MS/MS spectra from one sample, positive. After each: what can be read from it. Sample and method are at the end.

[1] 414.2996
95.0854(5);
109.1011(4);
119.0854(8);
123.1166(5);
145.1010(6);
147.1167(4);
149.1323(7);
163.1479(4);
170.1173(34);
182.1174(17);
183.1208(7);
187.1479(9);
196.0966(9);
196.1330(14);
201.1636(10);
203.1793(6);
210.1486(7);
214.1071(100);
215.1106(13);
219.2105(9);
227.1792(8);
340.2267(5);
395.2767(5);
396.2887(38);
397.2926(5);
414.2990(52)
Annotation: C26H40NO3+; most likely C26H39NO3 as [M+H]+. No structure assigned. Observed at 9.2 min.

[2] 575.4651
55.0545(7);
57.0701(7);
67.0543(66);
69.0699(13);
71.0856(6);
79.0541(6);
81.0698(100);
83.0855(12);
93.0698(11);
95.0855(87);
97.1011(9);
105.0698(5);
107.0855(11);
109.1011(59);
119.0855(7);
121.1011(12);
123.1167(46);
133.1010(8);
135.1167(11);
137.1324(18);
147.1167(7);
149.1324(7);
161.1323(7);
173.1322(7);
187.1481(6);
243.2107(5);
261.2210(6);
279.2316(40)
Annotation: Ion formula probably C36H63O5+. Observed at 9.2 min.
Peak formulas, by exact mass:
  55.0545: C4H7+
  57.0701: C4H9+
  67.0543: C5H7+
  69.0699: C5H9+
  71.0856: C5H11+
  79.0541: C6H7+
  81.0698: C6H9+
  83.0855: C6H11+
  93.0698: C7H9+
  95.0855: C7H11+
  97.1011: C7H13+
  105.0698: C8H9+
  107.0855: C8H11+
  109.1011: C8H13+
  119.0855: C9H11+
  121.1011: C9H13+
  123.1167: C9H15+
  133.1010: C10H13+
  135.1167: C10H15+
  137.1324: C10H17+
  147.1167: C11H15+
  149.1324: C11H17+
  161.1323: C12H17+
  173.1322: C13H17+
  187.1481: C14H19+
  243.2107: C18H27+
  261.2210: C18H29O+
  279.2316: C18H31O2+

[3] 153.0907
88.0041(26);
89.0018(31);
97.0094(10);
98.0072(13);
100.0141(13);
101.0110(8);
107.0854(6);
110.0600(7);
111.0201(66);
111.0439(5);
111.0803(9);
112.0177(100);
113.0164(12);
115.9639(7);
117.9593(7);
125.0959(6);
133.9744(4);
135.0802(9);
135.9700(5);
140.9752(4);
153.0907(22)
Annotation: The ion is C9H13O2+. This scan alone may not settle the call. Much of the strong signal is not assigned to this ion. Observed at 9.1 min.

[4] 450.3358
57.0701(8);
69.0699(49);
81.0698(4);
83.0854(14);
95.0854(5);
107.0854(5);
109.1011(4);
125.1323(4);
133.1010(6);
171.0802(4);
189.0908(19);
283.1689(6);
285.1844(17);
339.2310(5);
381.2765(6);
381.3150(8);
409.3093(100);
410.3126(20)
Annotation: Tentative formulas, best first: C30H44NO2+ (89% of fragment height). If C30H44NO2+: fragment formulas: 409.3093 C28H41O2+, 381.3150 C27H41O+, 339.2310 C23H31O2+, 285.1844 C19H25O2+, 283.1689 C19H23O2+, 189.0908 C12H13O2+, 171.0802 C12H11O+, 133.1010 C10H13+, 125.1323 C9H17+, 109.1011 C8H13+, 107.0854 C8H11+, 95.0854 C7H11+, 83.0854 C6H11+, 81.0698 C6H9+, 69.0699 C5H9+, 57.0701 C4H9+. Observed at 9.0 min.

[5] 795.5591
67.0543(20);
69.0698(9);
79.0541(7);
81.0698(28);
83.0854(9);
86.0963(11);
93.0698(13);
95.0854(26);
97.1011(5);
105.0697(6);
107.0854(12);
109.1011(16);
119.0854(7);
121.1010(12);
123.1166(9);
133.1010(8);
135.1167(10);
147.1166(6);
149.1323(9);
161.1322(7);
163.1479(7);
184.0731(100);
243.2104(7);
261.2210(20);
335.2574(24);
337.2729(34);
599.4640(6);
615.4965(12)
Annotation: Ion formula probably C42H81N2NaO8P+. This ion alone may not settle the call. Confidence 0.73. Observed at 9.1 min.
Peak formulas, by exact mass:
  67.0543: C5H7+
  69.0698: C5H9+
  79.0541: C6H7+
  81.0698: C6H9+
  83.0854: C6H11+
  86.0963: C5H12N+
  93.0698: C7H9+
  95.0854: C7H11+
  97.1011: C7H13+
  105.0697: C8H9+
  107.0854: C8H11+
  109.1011: C8H13+
  119.0854: C9H11+
  121.1010: C9H13+
  123.1166: C9H15+
  133.1010: C10H13+
  135.1167: C10H15+
  147.1166: C11H15+
  149.1323: C11H17+
  161.1322: C12H17+
  163.1479: C12H19+
  243.2104: C18H27+
  261.2210: C18H29O+

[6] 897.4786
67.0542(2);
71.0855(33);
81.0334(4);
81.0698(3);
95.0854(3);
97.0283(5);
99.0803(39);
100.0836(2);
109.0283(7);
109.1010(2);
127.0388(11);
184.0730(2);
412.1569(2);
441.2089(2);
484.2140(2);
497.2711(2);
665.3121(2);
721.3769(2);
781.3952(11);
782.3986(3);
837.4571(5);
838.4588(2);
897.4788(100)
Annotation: C44H74NaO17+; most likely C44H74O17 as [M+Na]+. No structure assigned. Confidence 0.80. Observed at 9.1 min.
Peak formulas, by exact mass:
  67.0542: C5H7+
  71.0855: C5H11+
  81.0334: C5H5O+
  81.0698: C6H9+
  95.0854: C7H11+
  97.0283: C5H5O2+
  99.0803: C6H11O+
  109.0283: C6H5O2+
  109.1010: C8H13+
  127.0388: C6H7O3+
  441.2089: C20H34NaO9+
  497.2711: C24H42NaO9+
  665.3121: C32H50NaO13+
  721.3769: C36H58NaO13+
  781.3952: C38H62NaO15+
  837.4571: C42H70NaO15+ (loss of C2H4O2)
  897.4788: precursor

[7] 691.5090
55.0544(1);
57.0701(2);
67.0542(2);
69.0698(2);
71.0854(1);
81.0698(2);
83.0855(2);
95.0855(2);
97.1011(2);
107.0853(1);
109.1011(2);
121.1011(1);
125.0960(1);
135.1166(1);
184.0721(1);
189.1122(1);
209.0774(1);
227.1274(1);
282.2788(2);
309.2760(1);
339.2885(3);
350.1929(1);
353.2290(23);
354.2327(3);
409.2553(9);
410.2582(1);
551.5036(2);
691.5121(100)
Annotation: Tentative formulas, best first: C36H71N2O10+ (96% of fragment height). If C36H71N2O10+: fragments: 551.5036 C35H67O4+, 409.2553 C18H37N2O8+, 353.2290 C15H33N2O7+, 339.2885 C21H39O3+, 282.2788 C18H36NO+, 227.1274 C12H19O4+, 209.0774 C6H13N2O6+, 189.1122 C9H17O4+, 135.1166 C10H15+, 125.0960 C8H13O+, 121.1011 C9H13+, 109.1011 C8H13+, 107.0853 C8H11+, 97.1011 C7H13+, 95.0855 C7H11+, 83.0855 C6H11+, 81.0698 C6H9+, 71.0854 C5H11+, 69.0698 C5H9+, 67.0542 C5H7+, 57.0701 C4H9+, 55.0544 C4H7+. Observed at 9.0 min.

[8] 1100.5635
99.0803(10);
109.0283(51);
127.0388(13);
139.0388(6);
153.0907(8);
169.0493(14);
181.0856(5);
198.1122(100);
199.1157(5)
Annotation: By mass alone: 169.0493 C8H9O4+, 139.0388 C7H7O3+, 127.0388 C6H7O3+, 109.0283 C6H5O2+, 99.0803 C6H11O+. Observed at 8.9 min.

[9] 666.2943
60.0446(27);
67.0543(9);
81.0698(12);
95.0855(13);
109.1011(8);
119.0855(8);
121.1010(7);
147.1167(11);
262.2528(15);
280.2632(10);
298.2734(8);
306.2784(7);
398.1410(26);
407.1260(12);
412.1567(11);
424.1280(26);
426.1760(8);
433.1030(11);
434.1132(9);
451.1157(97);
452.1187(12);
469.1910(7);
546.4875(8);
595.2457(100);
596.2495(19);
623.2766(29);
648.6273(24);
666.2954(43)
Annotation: By mass alone: 147.1167 C11H15+, 121.1010 C9H13+, 119.0855 C9H11+, 109.1011 C8H13+, 95.0855 C7H11+, 81.0698 C6H9+, 67.0543 C5H7+, 60.0446 C2H6NO+. Observed at 9.2 min.

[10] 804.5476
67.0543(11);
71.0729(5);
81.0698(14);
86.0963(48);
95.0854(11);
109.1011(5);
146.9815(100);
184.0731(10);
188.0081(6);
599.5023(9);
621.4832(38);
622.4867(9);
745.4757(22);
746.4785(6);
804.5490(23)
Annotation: Tentatively the lipid PC 36:4 (C44H80NO8P, [M+Na]+). Confidence 0.60. Observed at 9.0 min.
Peak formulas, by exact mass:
  67.0543: C5H7+
  81.0698: C6H9+
  86.0963: C5H12N+
  95.0854: C7H11+
  109.1011: C8H13+
  146.9815: C2H5NaO4P+
  188.0081: C4H8NNaO4P+
  745.4757: C41H71NaO8P+ (loss of C3H9N)
  804.5490: precursor

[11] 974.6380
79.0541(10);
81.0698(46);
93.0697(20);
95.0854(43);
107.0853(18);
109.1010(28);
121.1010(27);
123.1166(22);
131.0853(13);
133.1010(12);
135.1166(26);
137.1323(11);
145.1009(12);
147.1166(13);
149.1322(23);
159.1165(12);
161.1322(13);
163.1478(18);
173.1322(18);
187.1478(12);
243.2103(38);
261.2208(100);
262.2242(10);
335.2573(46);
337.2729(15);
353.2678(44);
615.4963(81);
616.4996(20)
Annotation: By mass alone: 173.1322 C13H17+, 163.1478 C12H19+, 161.1322 C12H17+, 159.1165 C12H15+, 149.1322 C11H17+, 147.1166 C11H15+, 145.1009 C11H13+, 137.1323 C10H17+, 135.1166 C10H15+, 133.1010 C10H13+, 131.0853 C10H11+, 123.1166 C9H15+, 121.1010 C9H13+, 109.1010 C8H13+, 107.0853 C8H11+, 95.0854 C7H11+, 93.0697 C7H9+, 81.0698 C6H9+, 79.0541 C6H7+. Observed at 9.0 min.

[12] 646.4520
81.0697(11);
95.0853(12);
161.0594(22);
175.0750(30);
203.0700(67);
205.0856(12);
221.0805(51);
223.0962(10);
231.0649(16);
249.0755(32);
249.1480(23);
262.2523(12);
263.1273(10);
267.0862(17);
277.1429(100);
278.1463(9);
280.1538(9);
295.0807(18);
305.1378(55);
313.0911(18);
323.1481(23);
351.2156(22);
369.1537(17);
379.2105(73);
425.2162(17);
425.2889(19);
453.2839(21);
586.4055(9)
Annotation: Ion formula probably C34H64NO10+. This ion alone may not settle the call. Confidence 0.52. Observed at 9.2 min.
Peak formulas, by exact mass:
  81.0697: C6H9+
  95.0853: C7H11+
  161.0594: C10H9O2+
  175.0750: C11H11O2+
  203.0700: C12H11O3+
  205.0856: C12H13O3+
  221.0805: C12H13O4+
  223.0962: C12H15O4+
  231.0649: C13H11O4+
  249.0755: C13H13O5+
  249.1480: C15H21O3+
  262.2523: C18H32N+
  263.1273: C15H19O4+
  267.0862: C13H15O6+
  277.1429: C16H21O4+
  280.1538: C15H22NO4+
  295.0807: C14H15O7+
  305.1378: C17H21O5+
  313.0911: C14H17O8+
  323.1481: C17H23O6+
  351.2156: C20H31O5+
  425.2889: C24H41O6+

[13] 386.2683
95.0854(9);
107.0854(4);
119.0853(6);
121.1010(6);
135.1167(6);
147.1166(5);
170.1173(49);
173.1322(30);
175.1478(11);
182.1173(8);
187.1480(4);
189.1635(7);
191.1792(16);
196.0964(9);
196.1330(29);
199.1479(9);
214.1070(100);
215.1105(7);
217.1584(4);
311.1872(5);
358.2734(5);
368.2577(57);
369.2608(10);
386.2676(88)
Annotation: C24H36NO3+; most likely C24H35NO3 as [M+H]+. No structure assigned. Confidence 0.92. Observed at 9.1 min.
Peak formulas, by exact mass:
  95.0854: C7H11+
  107.0854: C8H11+
  119.0853: C9H11+
  121.1010: C9H13+
  135.1167: C10H15+
  147.1166: C11H15+
  170.1173: C9H16NO2+
  173.1322: C13H17+
  175.1478: C13H19+
  182.1173: C10H16NO2+
  187.1480: C14H19+
  189.1635: C14H21+
  191.1792: C14H23+
  196.0964: C10H14NO3+
  196.1330: C11H18NO2+
  199.1479: C15H19+
  217.1584: C15H21O+
  358.2734: C23H36NO2+ (loss of CO)
  368.2577: C24H34NO2+ (loss of H2O)
  386.2676: precursor

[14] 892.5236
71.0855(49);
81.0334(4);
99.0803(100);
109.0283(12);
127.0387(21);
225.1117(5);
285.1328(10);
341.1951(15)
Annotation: Ion formula probably C44H78NO17+. Confidence 0.62. Observed at 9.1 min.
Peak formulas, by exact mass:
  71.0855: C5H11+
  81.0334: C5H5O+
  99.0803: C6H11O+
  109.0283: C6H5O2+
  127.0387: C6H7O3+
  225.1117: C12H17O4+
  285.1328: C14H21O6+
  341.1951: C18H29O6+

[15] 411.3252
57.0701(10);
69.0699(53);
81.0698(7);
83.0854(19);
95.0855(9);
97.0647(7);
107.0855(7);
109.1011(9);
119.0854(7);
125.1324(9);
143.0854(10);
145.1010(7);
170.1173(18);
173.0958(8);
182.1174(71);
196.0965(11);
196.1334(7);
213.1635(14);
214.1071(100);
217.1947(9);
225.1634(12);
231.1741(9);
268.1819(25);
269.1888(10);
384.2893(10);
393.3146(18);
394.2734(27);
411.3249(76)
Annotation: The ion is C28H43O2+. This scan alone may not settle the call. Observed at 9.2 min.

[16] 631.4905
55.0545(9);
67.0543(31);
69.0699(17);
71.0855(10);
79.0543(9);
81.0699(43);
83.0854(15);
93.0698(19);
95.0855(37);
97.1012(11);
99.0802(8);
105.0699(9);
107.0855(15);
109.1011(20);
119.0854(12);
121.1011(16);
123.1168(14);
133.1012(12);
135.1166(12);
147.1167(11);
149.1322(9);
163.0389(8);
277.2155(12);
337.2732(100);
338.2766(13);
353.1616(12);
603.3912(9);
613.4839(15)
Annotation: Ion formula probably C39H67O6+. Observed at 9.2 min.
Peak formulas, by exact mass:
  55.0545: C4H7+
  67.0543: C5H7+
  69.0699: C5H9+
  71.0855: C5H11+
  79.0543: C6H7+
  81.0699: C6H9+
  83.0854: C6H11+
  93.0698: C7H9+
  95.0855: C7H11+
  97.1012: C7H13+
  99.0802: C6H11O+
  105.0699: C8H9+
  107.0855: C8H11+
  109.1011: C8H13+
  119.0854: C9H11+
  121.1011: C9H13+
  123.1168: C9H15+
  133.1012: C10H13+
  135.1166: C10H15+
  147.1167: C11H15+
  149.1322: C11H17+
  163.0389: C9H7O3+
  277.2155: C18H29O2+
  337.2732: C21H37O3+
  613.4839: C39H65O5+ (loss of H2O)

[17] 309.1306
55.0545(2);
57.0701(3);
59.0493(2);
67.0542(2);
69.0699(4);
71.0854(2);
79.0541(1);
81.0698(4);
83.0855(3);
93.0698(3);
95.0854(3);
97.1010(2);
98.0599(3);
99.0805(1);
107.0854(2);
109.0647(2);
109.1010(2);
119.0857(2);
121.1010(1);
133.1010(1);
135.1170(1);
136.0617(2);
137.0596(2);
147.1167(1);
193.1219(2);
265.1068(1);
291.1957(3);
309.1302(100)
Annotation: C14H22NaO6+; most likely C14H22O6 as [M+Na]+. No structure assigned. Confidence 0.74. Observed at 9.1 min.
Peak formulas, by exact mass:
  55.0545: C4H7+
  57.0701: C4H9+
  59.0493: C3H7O+
  67.0542: C5H7+
  69.0699: C5H9+
  71.0854: C5H11+
  79.0541: C6H7+
  81.0698: C6H9+
  83.0855: C6H11+
  93.0698: C7H9+
  95.0854: C7H11+
  97.1010: C7H13+
  99.0805: C6H11O+
  107.0854: C8H11+
  109.0647: C7H9O+
  109.1010: C8H13+
  119.0857: C9H11+
  121.1010: C9H13+
  133.1010: C10H13+
  135.1170: C10H15+
  137.0596: C8H9O2+
  147.1167: C11H15+
  193.1219: C12H17O2+
  309.1302: precursor

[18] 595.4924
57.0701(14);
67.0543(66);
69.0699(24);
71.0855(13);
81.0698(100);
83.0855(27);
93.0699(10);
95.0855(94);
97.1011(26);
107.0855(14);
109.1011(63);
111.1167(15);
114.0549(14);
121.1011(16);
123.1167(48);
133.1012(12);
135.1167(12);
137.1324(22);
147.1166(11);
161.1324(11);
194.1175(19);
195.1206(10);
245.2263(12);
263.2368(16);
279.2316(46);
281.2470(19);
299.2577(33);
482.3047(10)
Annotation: C36H67O6+; most likely C36H66O6 as [M+H]+. No structure assigned. Confidence 0.80. Observed at 9.2 min.
Peak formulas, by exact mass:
  57.0701: C4H9+
  67.0543: C5H7+
  69.0699: C5H9+
  71.0855: C5H11+
  81.0698: C6H9+
  83.0855: C6H11+
  93.0699: C7H9+
  95.0855: C7H11+
  97.1011: C7H13+
  107.0855: C8H11+
  109.1011: C8H13+
  111.1167: C8H15+
  121.1011: C9H13+
  123.1167: C9H15+
  133.1012: C10H13+
  135.1167: C10H15+
  137.1324: C10H17+
  147.1166: C11H15+
  161.1324: C12H17+
  245.2263: C18H29+
  263.2368: C18H31O+
  279.2316: C18H31O2+
  281.2470: C18H33O2+
  299.2577: C18H35O3+

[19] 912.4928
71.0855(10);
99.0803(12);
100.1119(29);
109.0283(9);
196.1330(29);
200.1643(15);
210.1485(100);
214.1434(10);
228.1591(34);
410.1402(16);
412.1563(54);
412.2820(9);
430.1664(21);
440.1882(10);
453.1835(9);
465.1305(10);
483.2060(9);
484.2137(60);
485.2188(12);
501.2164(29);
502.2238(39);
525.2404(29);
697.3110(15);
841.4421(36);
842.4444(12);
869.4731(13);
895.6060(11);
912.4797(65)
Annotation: By mass alone: 109.0283 C6H5O2+, 100.1119 C6H14N+, 99.0803 C6H11O+, 71.0855 C5H11+. Observed at 9.0 min.

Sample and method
MS platform: Q Exactive
Run type: pooled QC
Method: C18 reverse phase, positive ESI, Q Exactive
Project: Chemical and Genetic Fungal Diversity
Keywords: LCMS, ALTERNARIA
